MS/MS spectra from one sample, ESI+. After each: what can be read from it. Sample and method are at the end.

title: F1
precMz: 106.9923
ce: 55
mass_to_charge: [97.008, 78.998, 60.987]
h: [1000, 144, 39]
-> Reads as aluminium adduct ion (AlCH4O4+). Observed at 18.7 min.

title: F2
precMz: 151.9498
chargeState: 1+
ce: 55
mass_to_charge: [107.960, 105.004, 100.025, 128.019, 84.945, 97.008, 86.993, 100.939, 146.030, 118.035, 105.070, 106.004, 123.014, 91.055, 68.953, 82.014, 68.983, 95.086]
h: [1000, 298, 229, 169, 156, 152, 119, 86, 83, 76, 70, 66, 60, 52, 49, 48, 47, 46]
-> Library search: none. No confident formula. Mass differences fit CO2 to 107.960. Observed at 18.7 min.

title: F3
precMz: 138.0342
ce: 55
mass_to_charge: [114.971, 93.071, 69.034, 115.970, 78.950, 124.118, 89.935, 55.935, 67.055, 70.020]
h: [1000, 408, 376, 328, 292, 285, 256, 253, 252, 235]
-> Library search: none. No confident formula. Observed at 18.7 min.

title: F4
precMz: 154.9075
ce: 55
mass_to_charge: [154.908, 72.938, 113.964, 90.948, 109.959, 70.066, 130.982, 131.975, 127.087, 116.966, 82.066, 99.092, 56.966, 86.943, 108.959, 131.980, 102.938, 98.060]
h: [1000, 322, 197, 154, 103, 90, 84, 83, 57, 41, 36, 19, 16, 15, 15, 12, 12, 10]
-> Likely inorganic or metal-containing ion. The spectrum may be mixed. Observed at 18.7 min.

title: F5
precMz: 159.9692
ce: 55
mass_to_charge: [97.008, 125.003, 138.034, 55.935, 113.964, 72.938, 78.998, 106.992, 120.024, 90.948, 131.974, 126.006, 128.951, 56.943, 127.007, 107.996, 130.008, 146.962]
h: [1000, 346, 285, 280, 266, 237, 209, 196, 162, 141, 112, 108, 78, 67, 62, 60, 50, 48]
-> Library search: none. No confident formula. Mass differences fit CO to 131.974, CH2O2 to 113.964. Observed at 18.7 min.

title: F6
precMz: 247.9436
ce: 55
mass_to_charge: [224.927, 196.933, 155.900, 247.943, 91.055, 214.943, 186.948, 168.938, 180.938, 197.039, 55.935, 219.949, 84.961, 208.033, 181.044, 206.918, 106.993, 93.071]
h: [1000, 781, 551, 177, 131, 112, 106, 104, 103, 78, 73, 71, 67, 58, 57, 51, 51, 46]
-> Likely inorganic or metal-containing ion. Observed at 18.7 min.

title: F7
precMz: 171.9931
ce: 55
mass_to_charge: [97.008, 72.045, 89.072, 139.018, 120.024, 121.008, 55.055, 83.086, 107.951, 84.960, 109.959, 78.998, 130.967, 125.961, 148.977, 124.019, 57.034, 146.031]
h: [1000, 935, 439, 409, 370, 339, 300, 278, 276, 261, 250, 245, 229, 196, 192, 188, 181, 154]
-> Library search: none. No confident formula. The spectrum may be mixed. Observed at 18.7 min.

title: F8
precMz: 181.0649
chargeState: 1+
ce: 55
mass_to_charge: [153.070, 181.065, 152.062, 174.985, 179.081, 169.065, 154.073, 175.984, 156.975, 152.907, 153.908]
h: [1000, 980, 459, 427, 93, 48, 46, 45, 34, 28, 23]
ann: ["C12H9+ (CO lost)", "C13H9O+ precursor", "C12H8+•", null, null, null, null, null, null, null, null]
-> Ion C13H9O+, likely [M+H]+ of C13H8O; structure open. Observed at 18.7 min.
Structure candidates for C13H8O [M+H]+, most likely first: Fluorenone, O=C1c2ccccc2-c2ccccc21 0.40 | Phenalen-1-one, O=C1C=Cc2cccc3cccc1c23 0.06 | other 0.54

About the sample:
Species: Bacteroides thetaiotaomicron
Mass spectrometer: Thermo Q-Exactive HF
Preparation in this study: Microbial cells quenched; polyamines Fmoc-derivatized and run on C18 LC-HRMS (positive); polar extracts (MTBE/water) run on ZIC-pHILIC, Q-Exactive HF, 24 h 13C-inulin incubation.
Sample metadata: time: 24 h; material: microbial cells; method: Fmoc-derivatization-LC-HRMS; strain: ATCC 29148; treatment: 13C-labelled inulin tracer
Title: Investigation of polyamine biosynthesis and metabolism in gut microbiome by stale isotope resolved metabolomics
